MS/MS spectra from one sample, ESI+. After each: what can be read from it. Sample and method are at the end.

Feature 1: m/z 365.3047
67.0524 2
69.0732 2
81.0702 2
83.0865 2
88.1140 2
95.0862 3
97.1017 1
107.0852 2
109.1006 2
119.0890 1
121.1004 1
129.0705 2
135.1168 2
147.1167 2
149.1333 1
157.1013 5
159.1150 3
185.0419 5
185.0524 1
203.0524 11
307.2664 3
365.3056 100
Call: Ion formula C23H41O3+; adduct and structure open. Retention 5.3 min.

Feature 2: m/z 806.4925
184.0728 20
207.9986 9
262.0487 2
535.3266 4
548.3202 2
576.3563 2
590.3839 1
599.5010 4
619.4247 4 C40H60O3P+
621.4884 12
623.4885 3
647.4447 2
647.4982 4
648.4254 3
664.4078 2
665.5064 2
719.4594 5
724.5435 3
745.4737 3 C41H71NaO8P+ loss of CH3NO2
747.4878 3
788.5231 9
806.4946 100 C42H74NNaO10P+ precursor
Call: Ion formula probably C42H74NNaO10P+. Another ion of the same compound would help confirm this. (p = 0.81). Retention 5.4 min.

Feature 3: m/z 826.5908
184.0723 4 C5H15NO4P+
643.5294 10 C41H71O5+
643.5883 1
707.3870 1
739.4196 1
766.4589 1
767.4630 1
767.5184 11 C43H76O9P+ loss of C3H9N
808.5703 1
808.5908 2
826.5920 100 C46H85NO9P+ precursor
Call: Tentatively the lipid PC 38:4;O (C46H84NO9P, [M+H]+). This scan alone may not settle the call. (p = 0.69). Retention 5.4 min.

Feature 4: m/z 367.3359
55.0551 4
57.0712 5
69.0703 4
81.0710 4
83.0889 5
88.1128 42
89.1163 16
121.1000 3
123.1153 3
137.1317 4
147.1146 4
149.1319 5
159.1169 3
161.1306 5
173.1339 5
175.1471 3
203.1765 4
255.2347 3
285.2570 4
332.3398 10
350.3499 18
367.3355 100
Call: Small ions: 159.1169 C12H15+, 149.1319 C11H17+, 137.1317 C10H17+, 88.1128 C5H14N+, 69.0703 C5H9+, 55.0551 C4H7+. Formula: undetermined. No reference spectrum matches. Retention 5.4 min.

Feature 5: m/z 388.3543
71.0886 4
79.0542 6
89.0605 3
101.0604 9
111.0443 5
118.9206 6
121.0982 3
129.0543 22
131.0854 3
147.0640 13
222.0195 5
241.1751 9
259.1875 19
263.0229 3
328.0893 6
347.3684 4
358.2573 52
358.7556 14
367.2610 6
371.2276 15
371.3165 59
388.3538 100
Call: Ion formula C24H47NNaO+; adduct and structure open. Another ion of the same compound would help confirm this. Retention 5.4 min.

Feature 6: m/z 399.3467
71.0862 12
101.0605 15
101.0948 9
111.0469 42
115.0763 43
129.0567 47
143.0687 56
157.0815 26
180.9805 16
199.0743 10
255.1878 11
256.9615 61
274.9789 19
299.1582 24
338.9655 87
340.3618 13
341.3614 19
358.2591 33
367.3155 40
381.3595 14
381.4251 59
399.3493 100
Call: Small ions: 115.0763 C6H11O2+, 101.0605 C5H9O2+, 71.0862 C5H11+. Formula: undetermined. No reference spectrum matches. Retention 5.4 min.

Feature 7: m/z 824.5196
184.0718 9
339.2880 17
340.2908 12
387.2866 6
388.2908 8
625.5172 26
639.5178 3
641.4536 30
641.5090 100
765.4481 22 C43H67NaO8P+ loss of C3H9N
765.5021 98
806.5656 5
Call: Tentatively the lipid PC 38:8 (C46H76NO8P, [M+Na]+). Another ion of the same compound would help confirm this. (p = 0.65). Retention 5.4 min.

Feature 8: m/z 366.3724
55.0567 2
57.0704 2
69.0711 2
79.0574 3
81.0693 2 C6H9+
83.0881 2
88.1122 54 C5H14N+
97.1078 2
109.1023 4
111.1157 2
114.0950 3
135.1179 3
139.1114 2
142.1221 3 C8H16NO+
184.1655 2
240.2290 2
279.0912 4
284.3466 2
299.2809 2
331.3346 7 C24H43+ loss of H2O + NH3
349.3489 12
366.3717 100 C24H48NO+ precursor
Call: Ion C24H48NO+, likely [M+H]+ of C24H47NO; structure open. This scan alone may not settle the call. (p = 0.83). Retention 5.5 min.

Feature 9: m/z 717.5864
184.0724 100 C5H15NO4P+
185.0767 12
658.4490 9
715.2652 4
717.5912 32 C40H82N2O6P+ precursor
Call: Probably SM 35:1;O2, C40H81N2O6P, as [M+H]+. (p = 0.82). Retention 5.5 min.

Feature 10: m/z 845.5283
184.0718 4 C9H12O4+•
339.2891 1 C21H39O3+
361.2698 1
387.2852 1 C23H40NaO3+
409.2711 2
459.2483 6
481.2365 1
483.2542 2
485.2569 1
507.2489 20
660.5856 1
662.5458 1
711.5272 1
726.4985 2
728.5148 2
785.4589 3
787.5552 1
787.6066 1
811.6064 2
827.5901 2
842.8057 1
845.5275 100 C46H79NaO10P+ precursor
Call: Ion formula probably C46H79NaO10P+. Retention 5.5 min.

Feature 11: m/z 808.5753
184.0724 17 C5H15NO4P+
185.0762 1
207.9980 2
222.0896 1
262.0504 7
341.1244 1 C16H21O8+
354.1337 1
537.3398 2
550.3496 2 C27H53NO8P+
601.5201 1 C39H69O4+
621.4359 2
623.5009 4
649.4305 2
649.4629 1
650.4371 4 C33H65NO9P+
666.4357 1 C33H65NO10P+
667.5278 1 C36H76O8P+
678.4706 1 C35H69NO9P+
721.4703 1
726.5612 1 C38H81NO9P+ loss of C4H2O2
790.5469 1
808.5700 100 C42H83NO11P+ precursor
Call: Ion formula probably C42H83NO11P+. (p = 0.60). Retention 5.8 min.
Candidates for C42H82NO11P [M+H]+, with the chance of each: CCCCCCCCCCCCCCCC(=O)OCC(COP(=O)([O-])OCC[N+](C)(C)C)OC(=O)CCCCCCCC1OOC(CCCCCCCC)O1 (31%); CCCCCCCCCCCCCCCC(=O)OCC(COP(=O)(O)OCCN(C)CC)OC(=O)CCCCCCCC1OOC(CCCCCCCC)O1 (3%); none of these (66%)

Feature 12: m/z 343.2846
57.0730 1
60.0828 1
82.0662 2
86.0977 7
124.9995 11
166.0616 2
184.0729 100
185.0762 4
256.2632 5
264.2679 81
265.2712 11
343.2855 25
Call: Candidate ion formulas, none certain: C21H35N4+, score 0.24. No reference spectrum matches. Retention 5.9 min.

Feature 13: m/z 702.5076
184.0721 43 C5H15NO4P+
312.3616 1
561.4872 100 C36H65O4+
Call: Ion formula probably C38H73NO8P+. Class: Glycerophospholipids. (p = 0.87). Retention 6.0 min.

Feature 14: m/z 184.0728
56.0516 2
58.0674 2
60.0825 4
62.9643 1
70.0655 1
71.0741 7
80.9749 4
82.9997 1
86.0975 22
98.9848 19 H4O4P+ loss of C5H11N
104.1080 1
124.0224 1
124.9996 47 C2H6O4P+ loss of C3H9N
166.0621 3 C5H13NO3P+ loss of H2O
184.0734 100 C5H15NO4P+ precursor
Call: Ion formula probably C5H15NO4P+. This scan alone may not settle the call. (p = 0.86). Retention 6.3 min.

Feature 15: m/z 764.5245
313.2733 1
579.5343 45 C37H71O4+
623.5032 100 C41H67O4+
764.5258 65 C43H75NO8P+ precursor
Call: Ion formula C43H75NO8P+; adduct and structure open. Class: Glycerophospholipids. This scan alone may not settle the call. (p = 0.94). Retention 6.3 min.

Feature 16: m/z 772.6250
184.0724 3
341.3044 5 C21H41O3+
342.3085 7
343.3110 4
629.5505 10 C41H73O4+
630.5542 14 C37H77NO4P+
631.5577 100
Call: Ion C44H87NO7P+, likely [M+H]+ of C44H86NO7P; structure open. This scan alone may not settle the call. (p = 0.72). Retention 7.3 min.

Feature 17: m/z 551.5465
95.0858 1
267.2743 2
268.2627 4 C17H34NO+
281.2939 10 C18H37N2+
282.2782 30 C18H36NO+
285.2895 2 C17H37N2O+
295.3106 10 C19H39N2+
296.2939 29 C19H38NO+
299.3048 11 C18H39N2O+
309.3280 2 C20H41N2+
310.3095 4 C20H40NO+
313.3214 10 C19H41N2O+
327.3358 2 C20H43N2O+
533.5358 1 C35H69N2O+ loss of H2O
551.5496 100 C35H71N2O2+ precursor
Call: Tentatively N-[2-(hexadecanoylamino)ethyl]heptadecanamide, CCCCCCCCCCCCCCCCC(=O)NCCNC(=O)CCCCCCCCCCCCCCC or a related isomer (C35H70N2O2, [M+H]+). Class: Fatty Acyls. (p = 0.57). Retention 7.5 min.
Candidates for C35H70N2O2 [M+H]+, with the chance of each: N-[2-(hexadecanoylamino)ethyl]heptadecanamide, CCCCCCCCCCCCCCCCC(=O)NCCNC(=O)CCCCCCCCCCCCCCC (57%); N-[3-(hexadecanoylamino)propyl]hexadecanamide, CCCCCCCCCCCCCCCC(=O)NCCCNC(=O)CCCCCCCCCCCCCCC (8%); none of these (35%)

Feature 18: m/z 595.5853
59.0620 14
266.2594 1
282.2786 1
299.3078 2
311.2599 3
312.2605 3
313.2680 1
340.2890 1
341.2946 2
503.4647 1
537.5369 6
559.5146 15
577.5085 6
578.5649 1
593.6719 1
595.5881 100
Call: Reads as inorganic or metal-containing ion. (p = 0.80). Retention 7.5 min.

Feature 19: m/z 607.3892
327.0777 4
383.1407 10 C22H24O4P+
439.2033 27 C26H32O4P+
495.2654 73 C30H40O4P+
551.3282 66 C34H48O4P+ loss of C4H8
605.4485 1
607.3915 100 C38H56O4P+ precursor
Call: Ion C38H56O4P+, likely [M+H]+ of C38H55O4P; structure open. Class: Organic phosphoric acids and derivatives. (p = 0.87). Retention 7.6 min.
Candidates for C38H55O4P [M+H]+, with the chance of each: CC(C)(C)c1ccc(OP(=O)(Oc2ccc(C(C)(C)C)cc2C(C)(C)C)Oc2ccc(C(C)(C)C)cc2C(C)(C)C)cc1 (in silico) (16%); (2-tert-butylphenyl) bis(2,4-ditert-butylphenyl) phosphate, CC(C)(C)c1ccc(OP(=O)(Oc2ccccc2C(C)(C)C)Oc2ccc(C(C)(C)C)cc2C(C)(C)C)c(C(C)(C)C)c1 (4%); none of these (80%)

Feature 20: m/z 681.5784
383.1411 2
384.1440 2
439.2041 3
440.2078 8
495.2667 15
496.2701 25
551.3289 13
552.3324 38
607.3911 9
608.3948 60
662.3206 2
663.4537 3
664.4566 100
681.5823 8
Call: Ion formula probably C40H77N2O6+. This spectrum alone may not be enough to confirm it. Some main peaks are unassigned, so the spectrum may be mixed. Retention 7.6 min.

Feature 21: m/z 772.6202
184.0728 23 C5H15NO4P+
341.3050 1
504.3442 1
631.5658 26 C41H75O4+
772.6201 100 C44H87NO7P+ precursor
Call: Probably PC O-36:2, C44H86NO7P, as [M+H]+. (p = 0.82). Retention 7.7 min.

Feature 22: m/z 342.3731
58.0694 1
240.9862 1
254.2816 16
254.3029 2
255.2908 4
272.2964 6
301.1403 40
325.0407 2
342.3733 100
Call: Ion formula probably C22H48NO+. This spectrum alone may not be enough to confirm it. Retention 7.7 min.

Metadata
Source: Homo sapiens
Run details: dose: 200 uM; medium: delipidated serum DMEM; treatment: oleic acid; strain: Huh7 Lok cell line; time: 24 h; genotype: PPP1R3B overexpression; method: QTOF positive mode; material: cells
Study: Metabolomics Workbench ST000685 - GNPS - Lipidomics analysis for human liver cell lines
